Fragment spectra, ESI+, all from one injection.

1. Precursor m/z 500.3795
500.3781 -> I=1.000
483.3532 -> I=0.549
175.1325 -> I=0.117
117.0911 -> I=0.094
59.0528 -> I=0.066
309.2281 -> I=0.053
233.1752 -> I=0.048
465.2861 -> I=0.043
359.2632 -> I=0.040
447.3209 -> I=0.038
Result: Assigned ions: 483.3532 C24H51O9+, 309.2281 C15H33O6+, 175.1325 C9H19O3+, 117.0911 C6H13O2+. Tentatively PPG (8), CC(O)COC(C)COC(C)COC(C)COC(C)COC(C)COC(C)COC(C)CO or a related isomer (C24H50O9, [M+NH4]+). It comes off at 0.6 min.
Ranked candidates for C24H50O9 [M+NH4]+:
- PPG (8), CC(O)COC(C)COC(C)COC(C)COC(C)COC(C)COC(C)COC(C)CO (19%)
- CC(O)COC(C)COC(C)COC(C)COCC(C)OCC(C)OCC(C)OCC(C)O (7%)
- OCCCOCCCOCCCOCCCOCCCOCCCOCCCOCCCO (6%)
- none of these (68%)

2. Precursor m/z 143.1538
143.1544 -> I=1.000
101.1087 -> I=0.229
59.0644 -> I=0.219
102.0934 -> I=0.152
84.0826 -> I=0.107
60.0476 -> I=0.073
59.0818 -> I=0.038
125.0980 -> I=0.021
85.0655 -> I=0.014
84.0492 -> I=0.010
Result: Tentative composition C8H19N2+. This spectrum alone may not be enough to confirm it. It comes off at 0.6 min.

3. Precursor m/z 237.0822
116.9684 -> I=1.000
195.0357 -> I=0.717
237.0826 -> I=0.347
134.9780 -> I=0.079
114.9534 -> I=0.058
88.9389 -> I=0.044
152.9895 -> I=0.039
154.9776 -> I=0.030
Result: Probably not a sample metabolite as such: calcium adduct ion, CaC8H21O3S+. It comes off at 0.6 min.

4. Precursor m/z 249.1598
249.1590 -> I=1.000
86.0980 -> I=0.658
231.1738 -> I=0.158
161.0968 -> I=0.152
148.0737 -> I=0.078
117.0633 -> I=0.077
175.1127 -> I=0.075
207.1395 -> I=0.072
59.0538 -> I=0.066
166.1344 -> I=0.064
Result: Fragments: 207.1395 C13H19O2+, 175.1127 C12H15O+, 161.0968 C11H13O+. Tentative composition C14H21N2O2+. It comes off at 0.6 min.

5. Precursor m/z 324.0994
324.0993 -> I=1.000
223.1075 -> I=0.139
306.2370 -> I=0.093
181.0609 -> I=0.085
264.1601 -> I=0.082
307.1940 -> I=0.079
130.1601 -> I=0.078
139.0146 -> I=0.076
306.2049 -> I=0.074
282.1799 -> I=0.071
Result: The ion is C17H19KNO3+. Another ion of the same compound would help confirm this. It comes off at 0.6 min.

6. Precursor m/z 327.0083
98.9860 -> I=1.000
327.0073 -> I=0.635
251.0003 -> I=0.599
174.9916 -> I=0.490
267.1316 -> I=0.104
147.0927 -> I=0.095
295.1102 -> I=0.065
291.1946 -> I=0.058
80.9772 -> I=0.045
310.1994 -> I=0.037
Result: Tentative composition C9H19Cl3O4P+. This spectrum alone may not be enough to confirm it. It comes off at 0.6 min.

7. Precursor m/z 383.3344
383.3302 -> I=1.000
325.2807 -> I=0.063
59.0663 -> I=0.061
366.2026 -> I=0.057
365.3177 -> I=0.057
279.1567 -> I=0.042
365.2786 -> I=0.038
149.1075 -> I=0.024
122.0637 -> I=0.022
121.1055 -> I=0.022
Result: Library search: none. Formula: undetermined. Fragments with one fitting formula: 149.1075 C9H13N2+. It comes off at 0.6 min.

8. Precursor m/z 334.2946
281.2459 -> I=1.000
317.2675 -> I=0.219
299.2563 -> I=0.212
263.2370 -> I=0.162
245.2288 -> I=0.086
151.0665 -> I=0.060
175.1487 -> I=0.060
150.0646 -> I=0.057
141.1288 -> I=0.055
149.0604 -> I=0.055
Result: Tentative composition C18H40NO4+. Another ion of the same compound would help confirm this. It comes off at 0.6 min.

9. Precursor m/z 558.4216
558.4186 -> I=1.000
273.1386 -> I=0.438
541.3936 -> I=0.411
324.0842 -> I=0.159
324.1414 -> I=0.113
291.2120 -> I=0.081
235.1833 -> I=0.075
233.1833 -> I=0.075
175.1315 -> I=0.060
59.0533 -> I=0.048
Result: The ion is C27H60NO10+. This scan alone may not settle the call. It comes off at 0.6 min.

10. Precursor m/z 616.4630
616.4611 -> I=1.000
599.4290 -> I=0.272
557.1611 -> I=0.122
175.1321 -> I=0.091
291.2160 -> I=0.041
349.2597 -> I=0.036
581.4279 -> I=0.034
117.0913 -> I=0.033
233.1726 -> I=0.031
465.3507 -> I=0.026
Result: The ion is C30H66NO11+. This scan alone may not settle the call. It comes off at 0.6 min.

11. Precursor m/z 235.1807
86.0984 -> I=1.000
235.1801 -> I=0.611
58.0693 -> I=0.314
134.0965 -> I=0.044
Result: Likely formula C14H22N2O ([M+H]+, ion C14H23N2O+). Some main peaks are unassigned, so the spectrum may be mixed. It comes off at 0.7 min.

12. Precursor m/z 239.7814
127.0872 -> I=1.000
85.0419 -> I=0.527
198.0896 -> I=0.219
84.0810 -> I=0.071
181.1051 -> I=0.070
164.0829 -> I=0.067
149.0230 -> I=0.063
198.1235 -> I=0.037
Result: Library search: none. Formula: undetermined. It comes off at 0.7 min.

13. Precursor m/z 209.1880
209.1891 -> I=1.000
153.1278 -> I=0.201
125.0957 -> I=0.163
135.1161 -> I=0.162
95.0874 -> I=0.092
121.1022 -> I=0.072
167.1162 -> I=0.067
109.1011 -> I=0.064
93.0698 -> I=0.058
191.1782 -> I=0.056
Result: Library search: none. Formula: undetermined. Precursor loses H2O to 191.1782. Fragments with one fitting formula: 109.1011 C8H13+, 93.0698 C7H9+. It comes off at 0.8 min.

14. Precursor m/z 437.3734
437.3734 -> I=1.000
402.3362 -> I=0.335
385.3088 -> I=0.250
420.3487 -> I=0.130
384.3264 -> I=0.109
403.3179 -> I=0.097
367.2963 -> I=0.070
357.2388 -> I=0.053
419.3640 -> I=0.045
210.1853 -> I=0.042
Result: Tentative composition C26H49N2O3+. This scan alone may not settle the call. It comes off at 0.8 min.

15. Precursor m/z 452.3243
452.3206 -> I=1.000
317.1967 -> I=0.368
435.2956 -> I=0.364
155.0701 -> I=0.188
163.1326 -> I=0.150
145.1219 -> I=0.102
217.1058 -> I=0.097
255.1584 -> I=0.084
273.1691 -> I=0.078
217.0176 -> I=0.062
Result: Assigned ions: 435.2956 C22H43O8+, 163.1326 C8H19O3+, 155.0701 C8H11O3+, 145.1219 C8H17O2+. The ion is C22H46NO8+. It comes off at 0.8 min.

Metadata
Source: Homo sapiens
Sample: material: white subcutaneous adipose tissue; method: QTOF positive mode
Dataset: Metabolomics Workbench ST000662 - GNPS - Lipidomics of hormone-sensitive lipase variants
Tags: Metabolomics Workbench, ST000662, MS analysis
